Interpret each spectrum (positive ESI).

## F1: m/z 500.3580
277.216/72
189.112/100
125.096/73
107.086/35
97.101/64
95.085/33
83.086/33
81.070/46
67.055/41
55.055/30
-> Likely formula C27H46O7 ([M+NH4]+, ion C27H50NO7+). Estimated probability 0.76. RT 410 s.
Fragment ions: 55.055 = C4H7+; 67.055 = C5H7+; 81.070 = C6H9+; 83.086 = C6H11+; 95.085 = C7H11+; 97.101 = C7H13+; 107.086 = C8H11+; 125.096 = C8H13O+; 189.112 = C9H17O4+; 277.216 = C18H29O2+

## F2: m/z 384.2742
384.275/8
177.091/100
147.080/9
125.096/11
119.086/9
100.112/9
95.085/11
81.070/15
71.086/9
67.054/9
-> Tentative composition C21H38NO5+. Estimated probability 0.89. RT 411 s.
Fragment ions: 67.054 = C5H7+; 71.086 = C5H11+; 81.070 = C6H9+; 95.085 = C7H11+; 100.112 = C6H14N+; 119.086 = C9H11+; 125.096 = C8H13O+; 147.080 = C10H11O+; 177.091 = C11H13O2+; 384.275 = C21H38NO5+ (precursor)

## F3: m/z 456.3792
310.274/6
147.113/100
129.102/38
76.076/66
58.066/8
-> Tentative composition C25H50N3O4+. A better scan would help confirm this. Estimated probability 0.75. RT 413 s.
Fragment ions: 58.066 = C3H8N+; 76.076 = C3H10NO+; 129.102 = C6H13N2O+; 147.113 = C6H15N2O2+; 310.274 = C19H36NO2+

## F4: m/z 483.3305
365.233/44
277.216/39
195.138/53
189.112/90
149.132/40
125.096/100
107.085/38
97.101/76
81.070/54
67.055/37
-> Candidate ion formulas, none certain: C27H47O7+ (100% of fragment height). The first would be C27H46O7 as [M+H]+. Assuming C27H47O7+: peaks explained: 365.233 C21H33O5+, 277.216 C18H29O2+, 195.138 C12H19O2+, 189.112 C9H17O4+, 149.132 C11H17+, 125.096 C8H13O+, 107.085 C8H11+, 97.101 C7H13+, 81.070 C6H9+, 67.055 C5H7+. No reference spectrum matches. RT 414 s.

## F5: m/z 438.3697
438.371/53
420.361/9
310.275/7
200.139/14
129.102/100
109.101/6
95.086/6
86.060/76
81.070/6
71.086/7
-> Candidate ion formulas, none certain: C25H48N3O3+ (92% of fragment height). The first would be C25H47N3O3 as [M+H]+. Assuming C25H48N3O3+: assigned ions: 310.275 C19H36NO2+, 200.139 C9H18N3O2+, 129.102 C6H13N2O+, 109.101 C8H13+, 95.086 C7H11+, 86.060 C4H8NO+, 81.070 C6H9+, 71.086 C5H11+. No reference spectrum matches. RT 420 s.

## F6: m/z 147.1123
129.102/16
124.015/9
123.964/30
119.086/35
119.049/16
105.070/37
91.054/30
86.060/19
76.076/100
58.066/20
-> Losses from the precursor: H2O to 129.102. Fragments with one fitting formula: 129.102 C6H13N2O+, 86.060 C4H8NO+, 76.076 C3H10NO+, 58.066 C3H8N+. No formula scored well. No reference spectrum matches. RT 423 s.

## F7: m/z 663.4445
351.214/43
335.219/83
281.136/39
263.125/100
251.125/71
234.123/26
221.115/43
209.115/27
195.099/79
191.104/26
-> Likely formula C36H64O9 ([M+Na]+, ion C36H64NaO9+). Estimated probability 0.77. RT 426 s.
Fragment ions: 191.104 = C10H16NaO2+; 195.099 = C9H16NaO3+; 209.115 = C10H18NaO3+; 221.115 = C11H18NaO3+; 251.125 = C12H20NaO4+; 263.125 = C13H20NaO4+; 281.136 = C13H22NaO5+; 335.219 = C18H32NaO4+; 351.214 = C18H32NaO5+

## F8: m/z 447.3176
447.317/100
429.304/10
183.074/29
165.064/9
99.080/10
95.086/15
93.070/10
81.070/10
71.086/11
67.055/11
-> Likely formula C24H44N2O4 ([M+Na]+, ion C24H44N2NaO4+). Another ion of the same compound would help confirm this. Estimated probability 0.73. RT 426 s.
Fragment ions: 67.055 = C5H7+; 71.086 = C5H11+; 81.070 = C6H9+; 93.070 = C7H9+; 95.086 = C7H11+; 99.080 = C6H11O+; 165.064 = C6H10N2NaO2+; 183.074 = C6H12N2NaO3+; 447.317 = C24H44N2NaO4+ (precursor)

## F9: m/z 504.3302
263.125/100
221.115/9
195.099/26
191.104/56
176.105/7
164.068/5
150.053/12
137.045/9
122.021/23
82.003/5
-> Tentative composition C27H47NNaO6+. A better scan would help confirm this. Estimated probability 0.74. RT 427 s.
Fragment ions: 122.021 = C4H5NNaO2+; 137.045 = C4H9O5+; 150.053 = C6H9NNaO2+; 164.068 = C7H11NNaO2+; 176.105 = C9H15NNaO+; 191.104 = C10H16NaO2+; 195.099 = C9H16NaO3+; 221.115 = C11H18NaO3+; 263.125 = C13H20NaO4+

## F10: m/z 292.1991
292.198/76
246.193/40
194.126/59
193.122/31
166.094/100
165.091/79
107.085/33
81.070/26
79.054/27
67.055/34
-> Tentative composition C18H27O3+. What was isolated is the M+1 isotope of that ion. Estimated probability 0.87. RT 432 s.

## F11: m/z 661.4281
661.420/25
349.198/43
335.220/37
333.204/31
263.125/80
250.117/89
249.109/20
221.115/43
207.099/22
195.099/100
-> Tentative composition C36H62NaO9+. Another ion of the same compound would help confirm this. Estimated probability 0.67. RT 435 s.
Fragment ions: 195.099 = C9H16NaO3+; 207.099 = C10H16NaO3+; 221.115 = C11H18NaO3+; 249.109 = C12H18NaO4+; 263.125 = C13H20NaO4+; 333.204 = C18H30NaO4+; 335.220 = C18H32NaO4+; 349.198 = C18H30NaO5+

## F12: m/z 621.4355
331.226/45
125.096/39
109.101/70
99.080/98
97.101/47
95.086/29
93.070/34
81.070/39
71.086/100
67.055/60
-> Tentative composition C36H61O8+. RT 440 s.
Fragment ions: 67.055 = C5H7+; 71.086 = C5H11+; 81.070 = C6H9+; 93.070 = C7H9+; 95.086 = C7H11+; 97.101 = C7H13+; 99.080 = C6H11O+; 109.101 = C8H13+; 125.096 = C8H13O+; 331.226 = C21H31O3+

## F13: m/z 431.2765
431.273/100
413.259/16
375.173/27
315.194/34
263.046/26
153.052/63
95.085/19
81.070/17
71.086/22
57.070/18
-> Fragments with one fitting formula: 95.085 C7H11+, 81.070 C6H9+, 71.086 C5H11+, 57.070 C4H9+. No formula scored well. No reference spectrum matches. RT 442 s.

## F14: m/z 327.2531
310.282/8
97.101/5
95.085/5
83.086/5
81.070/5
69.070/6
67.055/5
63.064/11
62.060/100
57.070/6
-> Likely formula C19H34O4 ([M+H]+, ion C19H35O4+). Much of the strong signal is not assigned to this ion. RT 449 s.

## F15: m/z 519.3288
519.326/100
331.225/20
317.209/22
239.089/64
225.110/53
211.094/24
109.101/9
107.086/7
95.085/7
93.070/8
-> Likely formula C28H48O7 ([M+Na]+, ion C28H48NaO7+). Estimated probability 0.88. RT 451 s.
Fragment ions: 93.070 = C7H9+; 95.085 = C7H11+; 107.086 = C8H11+; 109.101 = C8H13+; 211.094 = C9H16NaO4+; 225.110 = C10H18NaO4+; 239.089 = C10H16NaO5+; 317.209 = C18H30NaO3+; 331.225 = C19H32NaO3+; 519.326 = C28H48NaO7+ (precursor)

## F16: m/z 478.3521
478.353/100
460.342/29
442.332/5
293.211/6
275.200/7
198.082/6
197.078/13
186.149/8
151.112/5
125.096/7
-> Losses from the precursor: H2O to 460.342, 2 H2O to 442.332. Fragments with one fitting formula: 151.112 C10H15O+, 125.096 C8H13O+. No formula scored well. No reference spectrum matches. RT 453 s.

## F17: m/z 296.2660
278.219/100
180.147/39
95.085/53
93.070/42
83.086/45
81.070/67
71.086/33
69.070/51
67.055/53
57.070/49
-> The ion is C19H35O2+. Class: Fatty Acyls. What was isolated is the M+1 isotope of that ion. Estimated probability 0.98. RT 454 s.

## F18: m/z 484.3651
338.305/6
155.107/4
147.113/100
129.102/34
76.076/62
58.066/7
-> Fragments with one fitting formula: 147.113 C6H15N2O2+, 129.102 C6H13N2O+, 76.076 C3H10NO+, 58.066 C3H8N+. Candidate ion formulas, none certain: C28H46N5O2+ (97% of fragment height). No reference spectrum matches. RT 456 s.

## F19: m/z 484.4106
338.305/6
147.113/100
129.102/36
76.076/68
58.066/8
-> Likely formula C27H53N3O4 ([M+H]+, ion C27H54N3O4+). Estimated probability 0.83. RT 457 s.
Fragment ions: 58.066 = C3H8N+; 76.076 = C3H10NO+; 129.102 = C6H13N2O+; 147.113 = C6H15N2O2+; 338.305 = C21H40NO2+

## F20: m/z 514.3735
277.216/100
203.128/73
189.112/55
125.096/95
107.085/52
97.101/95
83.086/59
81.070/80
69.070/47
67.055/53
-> Tentative composition C28H52NO7+. Estimated probability 0.70. RT 458 s.
Fragment ions: 67.055 = C5H7+; 69.070 = C5H9+; 81.070 = C6H9+; 83.086 = C6H11+; 97.101 = C7H13+; 107.085 = C8H11+; 125.096 = C8H13O+; 189.112 = C9H17O4+; 203.128 = C10H19O4+; 277.216 = C18H29O2+

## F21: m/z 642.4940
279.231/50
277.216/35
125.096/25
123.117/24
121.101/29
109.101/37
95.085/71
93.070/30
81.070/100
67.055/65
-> Tentative composition C36H68NO8+. The call may need more than this one scan. Estimated probability 0.51. RT 458 s.
Fragment ions: 67.055 = C5H7+; 81.070 = C6H9+; 93.070 = C7H9+; 95.085 = C7H11+; 109.101 = C8H13+; 123.117 = C9H15+; 125.096 = C8H13O+; 277.216 = C18H29O2+; 279.231 = C18H31O2+

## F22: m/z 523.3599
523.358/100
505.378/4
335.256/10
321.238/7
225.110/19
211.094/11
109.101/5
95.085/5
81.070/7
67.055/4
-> Tentative composition C28H52NaO7+. Estimated probability 0.55. RT 459 s.
Fragment ions: 67.055 = C5H7+; 81.070 = C6H9+; 95.085 = C7H11+; 109.101 = C8H13+; 211.094 = C9H16NaO4+; 225.110 = C10H18NaO4+; 335.256 = C19H36NaO3+; 523.358 = C28H52NaO7+ (precursor)

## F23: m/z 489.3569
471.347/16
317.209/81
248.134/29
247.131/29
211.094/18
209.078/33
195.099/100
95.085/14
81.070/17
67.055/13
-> Tentative composition C30H49O5+. RT 459 s.

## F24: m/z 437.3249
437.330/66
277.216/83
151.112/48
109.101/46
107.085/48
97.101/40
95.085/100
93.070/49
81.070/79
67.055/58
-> Candidate ion formulas, none certain: C26H45O5+ (96% of fragment height). Assuming C26H45O5+: fragments: 277.216 C18H29O2+, 151.112 C10H15O+, 109.101 C8H13+, 107.085 C8H11+, 97.101 C7H13+, 95.085 C7H11+, 93.070 C7H9+, 81.070 C6H9+, 67.055 C5H7+. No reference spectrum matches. RT 462 s.

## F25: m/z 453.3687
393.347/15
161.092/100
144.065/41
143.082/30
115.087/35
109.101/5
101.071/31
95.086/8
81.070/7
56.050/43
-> Tentative composition C26H49N2O4+. Estimated probability 0.79. RT 465 s.
Fragment ions: 56.050 = C3H6N+; 81.070 = C6H9+; 95.086 = C7H11+; 101.071 = C4H9N2O+; 109.101 = C8H13+; 115.087 = C5H11N2O+; 143.082 = C6H11N2O2+; 144.065 = C6H10NO3+; 161.092 = C6H13N2O3+; 393.347 = C24H45N2O2+ (loss of C2H4O2)

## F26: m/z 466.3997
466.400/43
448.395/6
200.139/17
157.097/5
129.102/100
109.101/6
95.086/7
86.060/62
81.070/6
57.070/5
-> Tentative composition C27H52N3O3+. Another ion of the same compound would help confirm this. Estimated probability 0.53. RT 467 s.
Fragment ions: 57.070 = C4H9+; 81.070 = C6H9+; 86.060 = C4H8NO+; 95.086 = C7H11+; 109.101 = C8H13+; 129.102 = C6H13N2O+; 157.097 = C7H13N2O2+; 200.139 = C9H18N3O2+; 466.400 = C27H52N3O3+ (precursor)

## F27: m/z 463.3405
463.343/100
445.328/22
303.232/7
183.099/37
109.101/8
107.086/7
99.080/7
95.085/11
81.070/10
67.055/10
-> Tentative composition C28H47O5+. Another ion of the same compound would help confirm this. Estimated probability 0.52. RT 468 s.
Fragment ions: 67.055 = C5H7+; 81.070 = C6H9+; 95.085 = C7H11+; 99.080 = C6H11O+; 107.086 = C8H11+; 109.101 = C8H13+; 303.232 = C20H31O2+; 463.343 = C28H47O5+ (precursor)

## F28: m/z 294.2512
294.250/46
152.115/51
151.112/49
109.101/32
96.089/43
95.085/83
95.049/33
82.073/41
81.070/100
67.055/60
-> Tentative composition C19H33O2+. What was isolated is the M+1 isotope of that ion. Estimated probability 0.81. RT 477 s.

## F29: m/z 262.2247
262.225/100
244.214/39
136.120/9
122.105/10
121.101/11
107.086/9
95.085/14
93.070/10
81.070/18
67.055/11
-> The ion is C18H29O+. What was isolated is the M+1 isotope of that ion. RT 478 s.

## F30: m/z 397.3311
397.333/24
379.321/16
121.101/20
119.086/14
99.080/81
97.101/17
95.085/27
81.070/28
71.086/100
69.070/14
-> Tentative composition C24H45O4+. A better scan would help confirm this. Estimated probability 0.79. RT 479 s.
Fragment ions: 69.070 = C5H9+; 71.086 = C5H11+; 81.070 = C6H9+; 95.085 = C7H11+; 97.101 = C7H13+; 99.080 = C6H11O+; 119.086 = C9H11+; 379.321 = C24H43O3+ (loss of H2O); 397.333 = C24H45O4+ (precursor)

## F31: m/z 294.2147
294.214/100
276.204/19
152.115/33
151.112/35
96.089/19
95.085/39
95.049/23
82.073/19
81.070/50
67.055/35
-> The ion is C18H29O3+. What was isolated is the M+1 isotope of that ion. Estimated probability 0.97. RT 480 s.

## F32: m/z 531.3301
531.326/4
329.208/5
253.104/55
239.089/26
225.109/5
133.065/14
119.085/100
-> Fragments with one fitting formula: 119.085 C9H11+. Candidate ion formulas, none certain: C29H48NaO7+ (80% of fragment height). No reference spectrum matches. RT 482 s.

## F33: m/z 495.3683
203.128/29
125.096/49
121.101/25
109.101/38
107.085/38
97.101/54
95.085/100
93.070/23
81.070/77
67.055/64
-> Tentative composition C29H51O6+. RT 486 s.
Fragment ions: 67.055 = C5H7+; 81.070 = C6H9+; 93.070 = C7H9+; 95.085 = C7H11+; 97.101 = C7H13+; 107.085 = C8H11+; 109.101 = C8H13+; 125.096 = C8H13O+; 203.128 = C10H19O4+

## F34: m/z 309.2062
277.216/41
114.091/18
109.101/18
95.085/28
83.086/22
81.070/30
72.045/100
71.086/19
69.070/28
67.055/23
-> Tentative composition C18H29O4+. Estimated probability 0.80. RT 489 s.
Fragment ions: 67.055 = C5H7+; 69.070 = C5H9+; 71.086 = C5H11+; 81.070 = C6H9+; 83.086 = C6H11+; 95.085 = C7H11+; 109.101 = C8H13+

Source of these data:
Source given for the study: environmental samples
Acquired on: Q Exactive
Sample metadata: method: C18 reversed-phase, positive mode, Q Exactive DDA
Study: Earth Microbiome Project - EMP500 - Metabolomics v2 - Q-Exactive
